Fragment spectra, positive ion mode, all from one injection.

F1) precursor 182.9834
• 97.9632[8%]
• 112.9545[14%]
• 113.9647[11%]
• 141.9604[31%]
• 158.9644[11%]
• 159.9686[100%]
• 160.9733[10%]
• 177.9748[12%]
Likely inorganic or metal-containing ion. Estimated probability 0.80. Elutes at 1.0 min.

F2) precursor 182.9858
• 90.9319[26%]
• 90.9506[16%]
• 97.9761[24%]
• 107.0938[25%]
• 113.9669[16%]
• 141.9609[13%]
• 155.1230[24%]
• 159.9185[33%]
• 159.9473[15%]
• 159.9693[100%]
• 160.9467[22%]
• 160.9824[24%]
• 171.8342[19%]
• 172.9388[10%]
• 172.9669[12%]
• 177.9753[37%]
Likely inorganic or metal-containing ion. A better scan would help confirm this. Estimated probability 0.78. Elutes at 1.0 min.

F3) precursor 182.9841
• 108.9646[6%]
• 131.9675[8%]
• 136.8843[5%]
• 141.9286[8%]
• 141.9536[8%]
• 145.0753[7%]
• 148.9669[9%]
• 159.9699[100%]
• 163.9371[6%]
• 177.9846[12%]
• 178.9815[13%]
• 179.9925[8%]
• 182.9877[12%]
Likely inorganic or metal-containing ion. Estimated probability 0.80. Elutes at 0.8 min.

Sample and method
Instrument: maXis
Study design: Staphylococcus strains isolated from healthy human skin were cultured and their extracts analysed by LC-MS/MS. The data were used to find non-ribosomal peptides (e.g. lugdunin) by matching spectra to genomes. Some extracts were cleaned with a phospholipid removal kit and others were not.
Run type: pooled QC
Data set: Staphylococcus healthy skin isolates
